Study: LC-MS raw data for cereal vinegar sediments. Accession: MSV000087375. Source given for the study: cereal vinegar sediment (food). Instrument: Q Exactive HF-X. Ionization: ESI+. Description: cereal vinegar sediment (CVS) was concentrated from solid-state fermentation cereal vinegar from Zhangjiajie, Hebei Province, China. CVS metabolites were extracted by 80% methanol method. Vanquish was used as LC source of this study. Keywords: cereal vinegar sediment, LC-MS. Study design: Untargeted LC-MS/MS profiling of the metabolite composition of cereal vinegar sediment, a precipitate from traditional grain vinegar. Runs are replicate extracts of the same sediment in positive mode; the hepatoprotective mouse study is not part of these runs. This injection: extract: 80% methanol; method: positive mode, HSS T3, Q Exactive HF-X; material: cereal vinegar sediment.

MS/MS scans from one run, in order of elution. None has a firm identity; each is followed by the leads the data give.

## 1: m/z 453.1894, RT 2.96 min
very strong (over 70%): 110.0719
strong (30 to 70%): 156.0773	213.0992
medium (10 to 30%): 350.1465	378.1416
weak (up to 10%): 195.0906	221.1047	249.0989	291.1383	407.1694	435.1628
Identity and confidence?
Low-mass fragments fit 156.0773 C6H10N3O2+, 110.0719 C5H8N3+.

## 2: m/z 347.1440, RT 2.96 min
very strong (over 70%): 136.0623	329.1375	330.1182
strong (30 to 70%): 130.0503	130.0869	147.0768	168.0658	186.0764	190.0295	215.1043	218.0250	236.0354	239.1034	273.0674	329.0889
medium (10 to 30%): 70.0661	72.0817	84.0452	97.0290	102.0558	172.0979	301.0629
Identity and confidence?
Neutral losses: NH3 to 330.1182. Low-mass fragments fit 172.0979 C8H14NO3+, 147.0768 C5H11N2O3+, 136.0623 C5H6N5+, 130.0869 C6H12NO2+, 130.0503 C5H8NO3+, 102.0558 C4H8NO2+, 97.0290 C5H5O2+, 84.0452 C4H6NO+.

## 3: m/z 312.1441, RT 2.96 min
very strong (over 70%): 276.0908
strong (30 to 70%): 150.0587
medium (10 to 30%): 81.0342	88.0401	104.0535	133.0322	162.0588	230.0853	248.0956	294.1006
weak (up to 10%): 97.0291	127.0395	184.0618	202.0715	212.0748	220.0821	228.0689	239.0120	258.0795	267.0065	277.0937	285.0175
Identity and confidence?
Low-mass fragments fit 127.0395 C6H7O3+, 88.0401 C3H6NO2+, 81.0342 C5H5O+.

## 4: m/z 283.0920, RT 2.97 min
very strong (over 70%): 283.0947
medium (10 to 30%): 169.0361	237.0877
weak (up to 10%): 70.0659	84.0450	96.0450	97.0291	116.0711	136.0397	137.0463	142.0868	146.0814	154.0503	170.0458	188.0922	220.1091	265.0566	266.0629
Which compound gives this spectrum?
Ion C12H15N2O6+, likely [M+H]+ of C12H14N2O6; structure open. Class: Carboxylic acids and derivatives. Confidence 0.82.
Annotated peaks: 70.0659 C4H8N+; 84.0450 C4H6NO+; 96.0450 C5H6NO+; 97.0291 C5H5O2+; 116.0711 C5H10NO2+; 136.0397 C7H6NO2+; 142.0868 C7H12NO2+; 146.0814 C6H12NO3+; 154.0503 C7H8NO3+; 170.0458 C7H8NO4+; 237.0877 C11H13N2O4+ loss of CH2O2; 283.0947 precursor

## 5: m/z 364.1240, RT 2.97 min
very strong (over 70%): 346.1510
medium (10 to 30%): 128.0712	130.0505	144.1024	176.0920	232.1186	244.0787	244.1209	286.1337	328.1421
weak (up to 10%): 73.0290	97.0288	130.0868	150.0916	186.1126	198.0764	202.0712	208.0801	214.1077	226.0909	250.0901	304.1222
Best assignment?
Tentative composition C14H22NO10+. A better scan would help confirm this.

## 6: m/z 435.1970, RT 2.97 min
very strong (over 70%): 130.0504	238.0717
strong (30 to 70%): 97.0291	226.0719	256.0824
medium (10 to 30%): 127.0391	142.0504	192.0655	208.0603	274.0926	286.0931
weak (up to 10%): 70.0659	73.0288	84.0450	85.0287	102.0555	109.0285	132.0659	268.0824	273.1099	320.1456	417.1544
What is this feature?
Low-mass fragments fit 142.0504 C6H8NO3+, 132.0659 C5H10NO3+, 130.0504 C5H8NO3+, 127.0391 C6H7O3+, 109.0285 C6H5O2+, 97.0291 C5H5O2+, 85.0287 C4H5O2+, 84.0450 C4H6NO+, 73.0288 C3H5O2+, 70.0659 C4H8N+.

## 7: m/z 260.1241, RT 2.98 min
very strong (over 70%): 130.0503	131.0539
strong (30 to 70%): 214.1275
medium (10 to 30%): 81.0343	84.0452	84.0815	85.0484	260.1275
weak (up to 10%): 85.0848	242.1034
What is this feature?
Tentative composition C10H18N3O5+. This spectrum alone may not be enough to confirm it. Confidence 0.60.
Annotated peaks: 81.0343 C5H5O+; 84.0452 C4H6NO+; 84.0815 C5H10N+; 130.0503 C5H8NO3+; 260.1275 precursor

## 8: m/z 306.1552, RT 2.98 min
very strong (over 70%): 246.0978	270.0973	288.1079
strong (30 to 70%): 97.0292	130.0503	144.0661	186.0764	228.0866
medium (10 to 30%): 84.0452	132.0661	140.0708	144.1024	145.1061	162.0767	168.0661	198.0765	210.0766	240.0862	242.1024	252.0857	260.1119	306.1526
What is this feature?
Tentative composition C13H24NO7+. A better scan would help confirm this. Confidence 0.66.
Annotated peaks: 84.0452 C4H6NO+; 97.0292 C5H5O2+; 130.0503 C5H8NO3+; 132.0661 C5H10NO3+; 140.0708 C7H10NO2+; 144.0661 C6H10NO3+; 144.1024 C7H14NO2+; 162.0767 C6H12NO4+; 168.0661 C8H10NO3+; 186.0764 C8H12NO4+; 210.0766 C10H12NO4+ loss of C3H12O3; 242.1024 C11H16NO5+ loss of C2H8O2; 246.0978 C10H16NO6+ loss of C3H8O; 306.1526 precursor

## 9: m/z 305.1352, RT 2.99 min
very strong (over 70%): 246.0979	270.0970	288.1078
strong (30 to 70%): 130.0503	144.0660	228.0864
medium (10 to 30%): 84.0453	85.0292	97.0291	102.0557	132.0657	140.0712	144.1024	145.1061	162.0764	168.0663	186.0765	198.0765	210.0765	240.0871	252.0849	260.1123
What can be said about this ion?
Neutral losses: C8H13NO5 to 102.0557. Low-mass fragments fit 168.0663 C8H10NO3+, 144.1024 C7H14NO2+, 144.0660 C6H10NO3+, 140.0712 C7H10NO2+, 132.0657 C5H10NO3+, 130.0503 C5H8NO3+, 102.0557 C4H8NO2+, 97.0291 C5H5O2+, 85.0292 C4H5O2+, 84.0453 C4H6NO+.

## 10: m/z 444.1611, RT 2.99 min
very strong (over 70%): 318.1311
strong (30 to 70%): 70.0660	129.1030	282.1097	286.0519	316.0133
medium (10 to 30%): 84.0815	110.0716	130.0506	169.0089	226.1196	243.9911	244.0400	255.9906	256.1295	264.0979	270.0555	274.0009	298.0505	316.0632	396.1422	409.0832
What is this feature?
Tentative composition C18H26N3O10+. This ion alone may not settle the call. Confidence 0.89.
Annotated peaks: 70.0660 C4H8N+; 84.0815 C5H10N+; 110.0716 C5H8N3+; 129.1030 C6H13N2O+; 130.0506 C5H8NO3+; 226.1196 C10H16N3O3+; 256.1295 C11H18N3O4+; 282.1097 C12H16N3O5+; 318.1311 C12H20N3O7+; 396.1422 C17H22N3O8+ loss of CH4O2

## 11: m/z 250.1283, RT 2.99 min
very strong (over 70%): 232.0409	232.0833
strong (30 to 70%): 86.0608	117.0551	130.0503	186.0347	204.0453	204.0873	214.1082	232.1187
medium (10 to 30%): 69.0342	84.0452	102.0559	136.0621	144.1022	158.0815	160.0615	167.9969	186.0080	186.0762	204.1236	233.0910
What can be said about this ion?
Ion C10H20NO6+, likely [M+H]+ of C10H19NO6; structure open. Confidence 0.91.
Annotated peaks: 69.0342 C4H5O+; 84.0452 C4H6NO+; 86.0608 C4H8NO+; 102.0559 C4H8NO2+; 117.0551 C5H9O3+; 130.0503 C5H8NO3+; 144.1022 C7H14NO2+; 158.0815 C7H12NO3+ loss of C3H8O3; 160.0615 C6H10NO4+ loss of C4H10O2; 186.0762 C8H12NO4+ loss of C2H8O2; 204.0873 C8H14NO5+ loss of C2H6O; 204.1236 C9H18NO4+ loss of CH2O2; 214.1082 C10H16NO4+ loss of 2 H2O; 232.1187 C10H18NO5+ loss of H2O
Candidates for C10H19NO6 [M+H]+, with the chance of each: Conagenin, CC(O)C(C)C(O)C(=O)NC(C)(CO)C(=O)O 0.12; something else 0.88

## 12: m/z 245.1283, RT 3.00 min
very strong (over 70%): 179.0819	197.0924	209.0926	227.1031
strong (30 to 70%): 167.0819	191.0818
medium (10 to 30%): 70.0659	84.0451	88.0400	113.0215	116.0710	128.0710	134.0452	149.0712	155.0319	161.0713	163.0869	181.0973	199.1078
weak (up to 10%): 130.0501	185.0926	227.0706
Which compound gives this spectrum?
Tentative composition C14H17N2O2+.

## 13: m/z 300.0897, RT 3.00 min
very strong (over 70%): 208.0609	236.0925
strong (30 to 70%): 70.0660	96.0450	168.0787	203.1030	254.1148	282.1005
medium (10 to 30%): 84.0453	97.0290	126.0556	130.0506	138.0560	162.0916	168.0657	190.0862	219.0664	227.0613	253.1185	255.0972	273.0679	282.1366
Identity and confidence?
Tentative formulas, best first: C13H18NO5S+ 0.56. The first would be C13H17NO5S as [M+H]+. If C13H18NO5S+: fragment formulas: 236.0925 C12H14NO4+, 219.0664 C12H11O4+, 208.0609 C10H10NO4+, 190.0862 C11H12NO2+, 168.0657 C8H10NO3+, 162.0916 C10H12NO+, 138.0560 C7H8NO2+, 130.0506 C5H8NO3+, 126.0556 C6H8NO2+, 97.0290 C5H5O2+, 96.0450 C5H6NO+, 84.0453 C4H6NO+, 70.0660 C4H8N+.

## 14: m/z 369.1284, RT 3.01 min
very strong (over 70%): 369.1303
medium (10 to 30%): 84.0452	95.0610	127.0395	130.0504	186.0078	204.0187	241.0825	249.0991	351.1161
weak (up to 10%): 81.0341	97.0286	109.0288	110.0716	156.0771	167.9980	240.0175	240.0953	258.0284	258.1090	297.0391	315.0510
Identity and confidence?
Low-mass fragments fit 156.0771 C6H10N3O2+, 130.0504 C5H8NO3+, 127.0395 C6H7O3+, 110.0716 C5H8N3+, 109.0288 C6H5O2+, 97.0286 C5H5O2+, 95.0610 C5H7N2+, 84.0452 C4H6NO+, 81.0341 C5H5O+.

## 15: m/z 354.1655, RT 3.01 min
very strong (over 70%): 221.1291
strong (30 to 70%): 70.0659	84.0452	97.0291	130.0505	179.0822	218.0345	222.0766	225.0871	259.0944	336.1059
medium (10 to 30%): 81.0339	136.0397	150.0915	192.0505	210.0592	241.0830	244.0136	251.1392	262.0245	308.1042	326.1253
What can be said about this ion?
Tentative composition C16H24N3O6+. Confidence 0.64.
Annotated peaks: 70.0659 C4H8N+; 81.0339 C5H5O+; 84.0452 C4H6NO+; 97.0291 C5H5O2+; 130.0505 C5H8NO3+; 136.0397 C7H6NO2+; 150.0915 C9H12NO+; 179.0822 C9H11N2O2+; 192.0505 C6H10NO6+; 221.1291 C12H17N2O2+; 222.0766 C11H12NO4+; 225.0871 C10H13N2O4+; 241.0830 C10H13N2O5+; 259.0944 C10H15N2O6+ loss of C6H9N

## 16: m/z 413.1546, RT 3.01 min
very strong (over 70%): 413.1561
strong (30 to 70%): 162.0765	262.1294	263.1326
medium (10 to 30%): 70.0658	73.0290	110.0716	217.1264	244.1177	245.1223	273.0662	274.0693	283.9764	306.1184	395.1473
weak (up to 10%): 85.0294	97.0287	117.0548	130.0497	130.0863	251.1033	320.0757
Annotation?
Tentative composition C18H25N2O9+. This ion alone may not settle the call.

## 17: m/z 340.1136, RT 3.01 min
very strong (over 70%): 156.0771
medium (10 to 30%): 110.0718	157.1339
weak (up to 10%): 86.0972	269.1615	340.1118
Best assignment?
Tentative formulas, best first: C14H18N3O7+ 0.88. The first would be C14H17N3O7 as [M+H]+. If C14H18N3O7+: fragments: 156.0771 C6H10N3O2+, 110.0718 C5H8N3+, 86.0972 C5H12N+.

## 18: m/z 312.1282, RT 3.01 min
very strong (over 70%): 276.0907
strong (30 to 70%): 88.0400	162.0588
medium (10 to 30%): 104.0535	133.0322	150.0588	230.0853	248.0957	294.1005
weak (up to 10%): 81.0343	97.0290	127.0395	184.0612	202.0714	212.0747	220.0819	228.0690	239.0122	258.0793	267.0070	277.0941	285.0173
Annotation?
Low-mass fragments fit 127.0395 C6H7O3+, 88.0400 C3H6NO2+, 81.0343 C5H5O+.

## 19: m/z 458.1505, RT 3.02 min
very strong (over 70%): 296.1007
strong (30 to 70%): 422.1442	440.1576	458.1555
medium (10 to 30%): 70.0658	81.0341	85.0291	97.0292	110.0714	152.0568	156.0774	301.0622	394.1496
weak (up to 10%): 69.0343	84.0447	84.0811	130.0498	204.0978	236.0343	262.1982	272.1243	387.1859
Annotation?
Low-mass fragments fit 156.0774 C6H10N3O2+, 110.0714 C5H8N3+, 97.0292 C5H5O2+, 85.0291 C4H5O2+, 84.0811 C5H10N+, 84.0447 C4H6NO+, 81.0341 C5H5O+, 70.0658 C4H8N+, 69.0343 C4H5O+.

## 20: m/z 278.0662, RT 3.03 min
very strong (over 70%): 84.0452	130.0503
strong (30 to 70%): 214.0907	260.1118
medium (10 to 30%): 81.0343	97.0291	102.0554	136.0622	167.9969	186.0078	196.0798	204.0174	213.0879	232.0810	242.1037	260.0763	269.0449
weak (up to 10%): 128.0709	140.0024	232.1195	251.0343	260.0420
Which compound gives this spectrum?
Low-mass fragments fit 136.0622 C5H6N5+, 130.0503 C5H8NO3+, 97.0291 C5H5O2+, 84.0452 C4H6NO+, 81.0343 C5H5O+.

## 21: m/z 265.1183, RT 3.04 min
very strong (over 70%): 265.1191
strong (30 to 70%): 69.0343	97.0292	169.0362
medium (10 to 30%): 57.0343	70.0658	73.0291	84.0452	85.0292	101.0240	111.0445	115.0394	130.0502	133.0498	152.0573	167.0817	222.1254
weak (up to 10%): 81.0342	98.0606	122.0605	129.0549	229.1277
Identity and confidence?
Tentative composition C13H17N2O4+. Confidence 0.67.
Annotated peaks: 57.0343 C3H5O+; 69.0343 C4H5O+; 70.0658 C4H8N+; 73.0291 C3H5O2+; 81.0342 C5H5O+; 84.0452 C4H6NO+; 85.0292 C4H5O2+; 97.0292 C5H5O2+; 98.0606 C5H8NO+; 101.0240 C4H5O3+; 111.0445 C6H7O2+; 115.0394 C5H7O3+; 122.0605 C7H8NO+; 129.0549 C6H9O3+; 130.0502 C5H8NO3+; 133.0498 C5H9O4+; 167.0817 C8H11N2O2+ loss of C5H6O2; 265.1191 precursor

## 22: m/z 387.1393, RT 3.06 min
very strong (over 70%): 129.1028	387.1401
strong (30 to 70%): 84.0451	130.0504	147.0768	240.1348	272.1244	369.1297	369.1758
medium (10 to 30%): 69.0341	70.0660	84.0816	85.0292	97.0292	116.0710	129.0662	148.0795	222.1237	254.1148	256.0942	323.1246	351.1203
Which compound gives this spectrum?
Neutral losses: H2O to 369.1297, 2 H2O to 351.1203, CH2O2 + H2O to 323.1246. Low-mass fragments fit 147.0768 C5H11N2O3+, 130.0504 C5H8NO3+, 129.1028 C6H13N2O+, 129.0662 C5H9N2O2+, 116.0710 C5H10NO2+, 97.0292 C5H5O2+, 85.0292 C4H5O2+, 84.0816 C5H10N+, 84.0451 C4H6NO+, 70.0660 C4H8N+, 69.0341 C4H5O+.
